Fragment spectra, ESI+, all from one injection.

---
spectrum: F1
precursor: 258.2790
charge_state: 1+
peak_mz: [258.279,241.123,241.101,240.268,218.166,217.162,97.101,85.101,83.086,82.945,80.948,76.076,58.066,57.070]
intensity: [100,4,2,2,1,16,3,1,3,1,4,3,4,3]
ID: The ion is C16H36NO+. Eluted at 3.8 min.

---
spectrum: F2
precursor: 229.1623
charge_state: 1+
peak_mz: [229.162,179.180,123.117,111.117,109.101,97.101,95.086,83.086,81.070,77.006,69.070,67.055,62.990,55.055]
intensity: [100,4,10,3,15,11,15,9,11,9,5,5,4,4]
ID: Ion C13H25OS+, likely [M+H]+ of C13H24OS; structure open. Confidence 0.89. Eluted at 3.7 min.
Peak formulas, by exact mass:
229.162: C13H25OS+ (precursor)
179.180: C13H23+
123.117: C9H15+
111.117: C8H15+
109.101: C8H13+
97.101: C7H13+
95.086: C7H11+
83.086: C6H11+
81.070: C6H9+
77.006: C2H5OS+
69.070: C5H9+
67.055: C5H7+
62.990: CH3OS+
55.055: C4H7+

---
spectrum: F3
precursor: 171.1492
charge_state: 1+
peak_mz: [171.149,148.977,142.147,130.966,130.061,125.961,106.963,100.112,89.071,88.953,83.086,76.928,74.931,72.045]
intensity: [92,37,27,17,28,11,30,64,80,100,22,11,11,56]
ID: Ion C9H19N2O+, likely [M+H]+ of C9H18N2O; structure open. Eluted at 4.0 min.

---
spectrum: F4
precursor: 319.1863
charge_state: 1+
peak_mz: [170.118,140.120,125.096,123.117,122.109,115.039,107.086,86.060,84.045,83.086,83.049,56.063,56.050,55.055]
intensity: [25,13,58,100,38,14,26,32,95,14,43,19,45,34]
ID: Best ion formula, uncertain: C14H27N2O6+. This ion alone may not settle the call. Confidence 0.70. Eluted at 3.9 min.
Peak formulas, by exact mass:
170.118: C9H16NO2+
125.096: C8H13O+
123.117: C9H15+
115.039: C5H7O3+
107.086: C8H11+
86.060: C4H8NO+
84.045: C4H6NO+
83.086: C6H11+
83.049: C5H7O+
56.050: C3H6N+
55.055: C4H7+

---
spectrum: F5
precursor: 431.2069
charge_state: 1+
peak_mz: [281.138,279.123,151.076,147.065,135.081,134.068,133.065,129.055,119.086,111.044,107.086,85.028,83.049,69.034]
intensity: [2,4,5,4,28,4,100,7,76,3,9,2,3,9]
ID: Best ion formula, uncertain: C24H31O7+. Confidence 0.58. Eluted at 3.8 min.
Peak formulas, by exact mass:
279.123: C15H19O5+
151.076: C9H11O2+
135.081: C9H11O+
133.065: C9H9O+
129.055: C6H9O3+
119.086: C9H11+
107.086: C8H11+
69.034: C4H5O+

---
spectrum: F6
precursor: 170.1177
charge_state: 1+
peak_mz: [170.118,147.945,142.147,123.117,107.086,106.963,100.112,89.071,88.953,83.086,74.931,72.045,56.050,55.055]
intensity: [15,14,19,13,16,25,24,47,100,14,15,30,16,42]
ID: Ion C9H16NO2+, likely [M+H]+ of C9H15NO2; structure open. Some main peaks are unassigned, so the spectrum may be mixed. Eluted at 3.9 min.

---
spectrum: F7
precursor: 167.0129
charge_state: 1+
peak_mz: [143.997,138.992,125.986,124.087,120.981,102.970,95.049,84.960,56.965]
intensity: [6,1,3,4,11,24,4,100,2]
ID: Likely inorganic or metal-containing ion. Confidence 0.80. Eluted at 3.9 min.

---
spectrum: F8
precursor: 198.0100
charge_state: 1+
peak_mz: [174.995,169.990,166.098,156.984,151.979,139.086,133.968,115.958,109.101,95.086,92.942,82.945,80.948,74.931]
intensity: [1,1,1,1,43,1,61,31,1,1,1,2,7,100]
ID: Likely inorganic or metal-containing ion. Confidence 0.80. Eluted at 4.0 min.

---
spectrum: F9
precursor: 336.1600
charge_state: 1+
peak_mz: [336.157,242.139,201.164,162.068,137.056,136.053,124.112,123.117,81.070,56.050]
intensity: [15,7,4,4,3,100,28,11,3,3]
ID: Small ions: 124.112 C8H14N+, 123.117 C9H15+. Formula: undetermined. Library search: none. Eluted at 3.8 min.

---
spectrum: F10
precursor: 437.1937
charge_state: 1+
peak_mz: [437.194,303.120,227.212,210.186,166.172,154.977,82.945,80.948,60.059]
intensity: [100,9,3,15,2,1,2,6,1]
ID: The ion is C24H30NaO6+. This scan alone may not settle the call. Eluted at 4.0 min.

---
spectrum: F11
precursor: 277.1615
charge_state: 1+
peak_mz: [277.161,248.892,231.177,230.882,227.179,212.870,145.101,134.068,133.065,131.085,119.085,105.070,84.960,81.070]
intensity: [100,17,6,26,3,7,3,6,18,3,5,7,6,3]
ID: Best ion formula, uncertain: C15H26NaOS+. This ion alone may not settle the call. Eluted at 3.8 min.

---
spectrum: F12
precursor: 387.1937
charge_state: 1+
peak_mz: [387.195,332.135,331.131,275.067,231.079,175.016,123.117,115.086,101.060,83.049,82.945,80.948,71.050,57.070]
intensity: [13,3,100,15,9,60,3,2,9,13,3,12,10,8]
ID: Best ion formula, uncertain: C21H27N2O5+. Confidence 0.75. Eluted at 3.8 min.
Peak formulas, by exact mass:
387.195: C21H27N2O5+ (precursor)
331.131: C17H19N2O5+
275.067: C13H11N2O5+
101.060: C5H9O2+
83.049: C5H7O+
71.050: C4H7O+
57.070: C4H9+

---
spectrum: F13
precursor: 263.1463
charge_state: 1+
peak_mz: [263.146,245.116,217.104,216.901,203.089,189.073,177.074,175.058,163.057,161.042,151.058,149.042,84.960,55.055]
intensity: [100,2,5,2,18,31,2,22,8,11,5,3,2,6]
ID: Ion C16H23OS+, likely [M+H]+ of C16H22OS; structure open. Confidence 0.78. Eluted at 3.9 min.
Peak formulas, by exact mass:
263.146: C16H23OS+ (precursor)
217.104: C14H17S+
203.089: C13H15S+
189.073: C12H13S+
177.074: C11H13S+
175.058: C11H11S+
163.057: C10H11S+
161.042: C10H9S+
151.058: C9H11S+
149.042: C9H9S+
55.055: C4H7+
Chance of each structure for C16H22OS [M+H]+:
CC1(C)CCCC2(C)c3ccccc3S(=O)CC12 (in silico) (11%)
other (89%)

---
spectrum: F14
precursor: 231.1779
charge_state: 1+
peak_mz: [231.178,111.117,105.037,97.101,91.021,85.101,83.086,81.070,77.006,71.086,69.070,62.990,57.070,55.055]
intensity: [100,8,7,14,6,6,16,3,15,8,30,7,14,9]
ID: Ion C13H27OS+, likely [M+H]+ of C13H26OS; structure open. Confidence 0.76. Eluted at 3.9 min.
Peak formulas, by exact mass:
231.178: C13H27OS+ (precursor)
111.117: C8H15+
105.037: C4H9OS+
97.101: C7H13+
91.021: C3H7OS+
85.101: C6H13+
83.086: C6H11+
81.070: C6H9+
77.006: C2H5OS+
71.086: C5H11+
69.070: C5H9+
62.990: CH3OS+
57.070: C4H9+
55.055: C4H7+
Chance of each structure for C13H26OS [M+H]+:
1-sulfinyltridecane, CCCCCCCCCCCCC=S=O (11%)
other (89%)

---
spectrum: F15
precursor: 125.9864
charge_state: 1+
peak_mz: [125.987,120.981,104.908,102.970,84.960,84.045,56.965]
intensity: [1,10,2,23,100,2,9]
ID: Probably not a sample metabolite as such: calcium adduct ion, CaC3H4NO2+. Confidence 0.65. Eluted at 3.9 min.

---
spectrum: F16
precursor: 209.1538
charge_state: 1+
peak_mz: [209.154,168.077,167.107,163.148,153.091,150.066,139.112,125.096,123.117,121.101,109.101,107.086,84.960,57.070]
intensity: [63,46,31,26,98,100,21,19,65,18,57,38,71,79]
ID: The ion is C13H21O2+. Confidence 0.98. Eluted at 3.9 min.
Peak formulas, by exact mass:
209.154: C13H21O2+ (precursor)
167.107: C10H15O2+
163.148: C12H19+
153.091: C9H13O2+
139.112: C9H15O+
125.096: C8H13O+
123.117: C9H15+
121.101: C9H13+
109.101: C8H13+
107.086: C8H11+
57.070: C4H9+

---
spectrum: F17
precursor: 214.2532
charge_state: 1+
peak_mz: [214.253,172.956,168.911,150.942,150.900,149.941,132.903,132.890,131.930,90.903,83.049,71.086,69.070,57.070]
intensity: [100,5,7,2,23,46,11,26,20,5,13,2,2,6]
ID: Best ion formula, uncertain: C14H32N+. Some main peaks are unassigned, so the spectrum may be mixed. Eluted at 3.9 min.

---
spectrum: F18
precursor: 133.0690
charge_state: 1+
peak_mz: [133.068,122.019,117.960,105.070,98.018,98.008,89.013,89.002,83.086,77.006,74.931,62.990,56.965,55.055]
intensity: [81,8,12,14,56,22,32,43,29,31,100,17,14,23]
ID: Ion C6H13OS+, likely [M+H]+ of C6H12OS; structure open. Eluted at 3.7 min.

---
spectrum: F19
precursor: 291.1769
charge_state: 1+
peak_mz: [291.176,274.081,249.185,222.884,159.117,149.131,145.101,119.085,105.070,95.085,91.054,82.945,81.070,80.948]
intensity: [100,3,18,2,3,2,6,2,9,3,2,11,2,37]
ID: Small ions: 159.117 C12H15+, 145.101 C11H13+, 119.085 C9H11+, 105.070 C8H9+, 95.085 C7H11+, 91.054 C7H7+, 81.070 C6H9+. Formula: undetermined. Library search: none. Eluted at 4.0 min.

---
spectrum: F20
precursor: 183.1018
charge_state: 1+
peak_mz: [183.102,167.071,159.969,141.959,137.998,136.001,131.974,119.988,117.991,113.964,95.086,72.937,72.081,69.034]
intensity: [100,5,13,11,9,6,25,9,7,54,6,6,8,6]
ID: Likely inorganic or metal-containing ion. Confidence 0.80. Eluted at 3.7 min.

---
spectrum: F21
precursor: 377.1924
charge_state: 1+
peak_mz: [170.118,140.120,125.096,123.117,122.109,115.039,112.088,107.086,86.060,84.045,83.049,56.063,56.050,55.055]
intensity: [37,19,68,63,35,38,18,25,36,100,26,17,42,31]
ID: Best ion formula, uncertain: C19H30NaO6+. This scan alone may not settle the call. Confidence 0.78. Eluted at 3.9 min.
Peak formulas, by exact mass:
125.096: C8H13O+
123.117: C9H15+
115.039: C5H7O3+
107.086: C8H11+
83.049: C5H7O+
55.055: C4H7+

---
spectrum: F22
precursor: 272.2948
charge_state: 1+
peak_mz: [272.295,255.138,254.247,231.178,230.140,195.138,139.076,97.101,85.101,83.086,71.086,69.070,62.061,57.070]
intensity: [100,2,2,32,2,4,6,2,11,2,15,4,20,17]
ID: Best ion formula, uncertain: C17H38NO+. Confidence 0.53. Eluted at 4.0 min.
Peak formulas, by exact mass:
272.295: C17H38NO+ (precursor)
97.101: C7H13+
85.101: C6H13+
83.086: C6H11+
71.086: C5H11+
69.070: C5H9+
62.061: C2H8NO+
57.070: C4H9+

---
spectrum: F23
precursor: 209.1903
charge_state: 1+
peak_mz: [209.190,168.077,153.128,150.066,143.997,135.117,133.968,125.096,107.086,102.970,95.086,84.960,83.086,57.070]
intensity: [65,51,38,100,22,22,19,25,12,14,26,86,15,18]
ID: The ion is C14H25O+. Some main peaks are unassigned, so the spectrum may be mixed. Eluted at 3.7 min.

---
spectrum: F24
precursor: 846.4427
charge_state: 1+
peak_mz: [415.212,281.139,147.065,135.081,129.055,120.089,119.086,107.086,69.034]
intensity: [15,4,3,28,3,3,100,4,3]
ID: Best ion formula, uncertain: C48H64NO12+. This ion alone may not settle the call. Confidence 0.69. Eluted at 3.9 min.
Peak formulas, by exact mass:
415.212: C24H31O6+
281.139: C15H21O5+
135.081: C9H11O+
119.086: C9H11+

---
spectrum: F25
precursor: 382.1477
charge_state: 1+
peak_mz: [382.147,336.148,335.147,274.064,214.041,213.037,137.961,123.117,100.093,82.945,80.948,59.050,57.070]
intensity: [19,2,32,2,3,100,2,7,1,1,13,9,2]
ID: Small ions: 123.117 C9H15+, 59.050 C3H7O+. Formula: undetermined. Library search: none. Eluted at 3.9 min.

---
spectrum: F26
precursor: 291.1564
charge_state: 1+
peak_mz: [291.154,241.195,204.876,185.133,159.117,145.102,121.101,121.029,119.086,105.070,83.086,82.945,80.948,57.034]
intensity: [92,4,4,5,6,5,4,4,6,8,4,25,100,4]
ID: Small ions: 119.086 C9H11+, 105.070 C8H9+. Formula: undetermined. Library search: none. Eluted at 4.0 min.

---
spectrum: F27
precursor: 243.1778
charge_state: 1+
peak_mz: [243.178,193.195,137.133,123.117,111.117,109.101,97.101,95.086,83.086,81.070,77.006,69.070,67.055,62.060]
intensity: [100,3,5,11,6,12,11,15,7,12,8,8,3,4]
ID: Ion C14H27OS+, likely [M+H]+ of C14H26OS; structure open. This scan alone may not settle the call. Confidence 0.73. Eluted at 4.0 min.
Peak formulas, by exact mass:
243.178: C14H27OS+ (precursor)
193.195: C14H25+
137.133: C10H17+
123.117: C9H15+
111.117: C8H15+
109.101: C8H13+
97.101: C7H13+
95.086: C7H11+
83.086: C6H11+
81.070: C6H9+
77.006: C2H5OS+
69.070: C5H9+
67.055: C5H7+

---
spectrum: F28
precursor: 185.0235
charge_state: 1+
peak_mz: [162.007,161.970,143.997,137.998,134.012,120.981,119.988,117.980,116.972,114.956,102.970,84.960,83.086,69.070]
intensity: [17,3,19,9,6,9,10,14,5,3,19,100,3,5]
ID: Probably not a sample metabolite as such: calcium adduct ion, CaC5H9N2O3+. Confidence 0.93. Eluted at 3.8 min.

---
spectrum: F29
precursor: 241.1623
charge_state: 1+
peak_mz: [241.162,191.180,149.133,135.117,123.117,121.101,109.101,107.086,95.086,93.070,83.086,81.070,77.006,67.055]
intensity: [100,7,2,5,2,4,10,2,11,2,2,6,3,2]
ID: Ion C14H25OS+, likely [M+H]+ of C14H24OS; structure open. Confidence 0.88. Eluted at 3.8 min.
Peak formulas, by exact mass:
241.162: C14H25OS+ (precursor)
191.180: C14H23+
149.133: C11H17+
135.117: C10H15+
123.117: C9H15+
121.101: C9H13+
109.101: C8H13+
107.086: C8H11+
95.086: C7H11+
93.070: C7H9+
83.086: C6H11+
81.070: C6H9+
77.006: C2H5OS+
67.055: C5H7+

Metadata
Source given for the study: environmental samples
Acquired on: Q Exactive
Preparation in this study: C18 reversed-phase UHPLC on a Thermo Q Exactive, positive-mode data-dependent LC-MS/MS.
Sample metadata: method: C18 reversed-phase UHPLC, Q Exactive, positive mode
Title: EMP 500 Metabolomics
Accession: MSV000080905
